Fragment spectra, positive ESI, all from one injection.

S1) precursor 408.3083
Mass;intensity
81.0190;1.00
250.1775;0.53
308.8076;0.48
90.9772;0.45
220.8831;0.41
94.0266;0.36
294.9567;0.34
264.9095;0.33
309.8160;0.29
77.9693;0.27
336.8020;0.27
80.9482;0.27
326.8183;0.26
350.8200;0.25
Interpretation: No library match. No confident formula. tR 4783 s.

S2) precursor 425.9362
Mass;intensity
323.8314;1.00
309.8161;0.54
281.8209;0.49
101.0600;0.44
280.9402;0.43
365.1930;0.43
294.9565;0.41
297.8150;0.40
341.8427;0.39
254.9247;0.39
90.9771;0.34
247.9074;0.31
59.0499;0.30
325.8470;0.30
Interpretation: Reads as inorganic or metal-containing ion. Estimated probability 0.80. tR 4783 s.

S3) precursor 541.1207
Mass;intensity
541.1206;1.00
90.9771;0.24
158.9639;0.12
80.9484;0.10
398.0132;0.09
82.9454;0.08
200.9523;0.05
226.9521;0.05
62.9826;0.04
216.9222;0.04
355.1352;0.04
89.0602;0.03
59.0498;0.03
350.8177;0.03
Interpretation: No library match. No confident formula. Small ions: 89.0602 C4H9O2+, 59.0498 C3H7O+. tR 4784 s.

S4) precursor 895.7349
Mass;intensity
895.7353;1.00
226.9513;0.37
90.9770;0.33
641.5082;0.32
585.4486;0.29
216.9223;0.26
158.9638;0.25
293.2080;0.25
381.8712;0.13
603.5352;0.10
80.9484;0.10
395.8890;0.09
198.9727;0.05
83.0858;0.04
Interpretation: Ion formula probably C55H100NaO7+. This spectrum alone may not be enough to confirm it. tR 4785 s.

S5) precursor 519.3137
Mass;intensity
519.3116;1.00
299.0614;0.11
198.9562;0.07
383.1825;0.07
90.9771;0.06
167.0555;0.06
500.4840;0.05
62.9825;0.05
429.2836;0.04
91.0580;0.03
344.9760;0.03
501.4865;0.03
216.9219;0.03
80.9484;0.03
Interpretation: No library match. No confident formula. tR 4789 s.

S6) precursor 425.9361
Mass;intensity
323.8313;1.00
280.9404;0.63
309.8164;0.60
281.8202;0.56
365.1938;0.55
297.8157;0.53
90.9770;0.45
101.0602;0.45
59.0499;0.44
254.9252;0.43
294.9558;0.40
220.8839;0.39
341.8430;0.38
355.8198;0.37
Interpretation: Reads as inorganic or metal-containing ion. Estimated probability 0.80. tR 4789 s.

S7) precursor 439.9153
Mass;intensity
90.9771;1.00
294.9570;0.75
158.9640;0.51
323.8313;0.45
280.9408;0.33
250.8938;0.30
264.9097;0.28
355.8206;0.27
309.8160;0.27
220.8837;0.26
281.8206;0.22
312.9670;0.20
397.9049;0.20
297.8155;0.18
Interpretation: Reads as inorganic or metal-containing ion. Estimated probability 0.80. tR 4789 s.

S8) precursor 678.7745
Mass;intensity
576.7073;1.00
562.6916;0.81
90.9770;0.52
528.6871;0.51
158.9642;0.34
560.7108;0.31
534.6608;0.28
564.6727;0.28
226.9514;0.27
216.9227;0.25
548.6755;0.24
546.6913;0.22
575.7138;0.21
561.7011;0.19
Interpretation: Reads as inorganic or metal-containing ion. Estimated probability 0.80. tR 4790 s.

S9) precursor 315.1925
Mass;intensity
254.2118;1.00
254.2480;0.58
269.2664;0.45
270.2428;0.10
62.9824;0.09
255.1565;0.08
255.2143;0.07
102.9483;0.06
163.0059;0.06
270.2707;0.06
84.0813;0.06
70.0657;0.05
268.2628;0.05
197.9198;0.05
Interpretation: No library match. No confident formula. Small ions: 84.0813 C5H10N+, 70.0657 C4H8N+. tR 4791 s.

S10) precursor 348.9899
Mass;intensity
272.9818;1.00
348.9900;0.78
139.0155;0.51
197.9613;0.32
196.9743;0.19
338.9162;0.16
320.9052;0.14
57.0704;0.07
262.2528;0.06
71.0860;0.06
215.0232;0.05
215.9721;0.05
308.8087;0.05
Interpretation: Tentatively Tris(1-chloro-2-propyl)phosphate, CC(CCl)OP(=O)(OC(C)CCl)OC(C)CCl (C9H18Cl3O4P, [M+Na]+). Likely class: Organic phosphoric acids and derivatives. Estimated probability 0.50. tR 4792 s.
Possible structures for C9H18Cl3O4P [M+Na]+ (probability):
Tris(1-chloro-2-propyl)phosphate, CC(CCl)OP(=O)(OC(C)CCl)OC(C)CCl 50%
Tris(3-chloropropyl) phosphate, O=P(OCCCCl)(OCCCCl)OCCCCl 8%
Tris(2-chloropropyl) phosphate, CC(Cl)COP(=O)(OCC(C)Cl)OCC(C)Cl 6%
bis(1-chloropropan-2-yl) 2-chloropropyl phosphate, CC(Cl)COP(=O)(OC(C)CCl)OC(C)CCl 4%
none of these 32%

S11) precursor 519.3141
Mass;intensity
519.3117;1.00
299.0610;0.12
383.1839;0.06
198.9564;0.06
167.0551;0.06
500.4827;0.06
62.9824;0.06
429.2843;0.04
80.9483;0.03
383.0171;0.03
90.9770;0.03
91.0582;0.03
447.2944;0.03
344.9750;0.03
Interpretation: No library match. No confident formula. tR 4794 s.

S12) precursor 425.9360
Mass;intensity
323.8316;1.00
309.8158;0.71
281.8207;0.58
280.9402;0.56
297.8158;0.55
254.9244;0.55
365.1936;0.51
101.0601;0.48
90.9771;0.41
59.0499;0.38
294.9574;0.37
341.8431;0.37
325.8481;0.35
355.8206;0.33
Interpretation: Reads as inorganic or metal-containing ion. Estimated probability 0.80. tR 4795 s.

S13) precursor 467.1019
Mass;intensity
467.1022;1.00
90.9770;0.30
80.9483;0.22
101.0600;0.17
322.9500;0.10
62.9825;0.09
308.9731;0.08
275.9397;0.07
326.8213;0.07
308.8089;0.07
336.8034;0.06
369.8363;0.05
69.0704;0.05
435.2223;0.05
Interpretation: Reads as inorganic or metal-containing ion. Estimated probability 0.80. tR 4798 s.

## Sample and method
Organism: Bathymodiolus azoricus
Instrument: Q Exactive
Preparation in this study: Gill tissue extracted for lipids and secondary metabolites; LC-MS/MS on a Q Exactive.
This injection: material: gill tissue
Study: Bathymodiolus comp
Keywords: metabolomics
MassIVE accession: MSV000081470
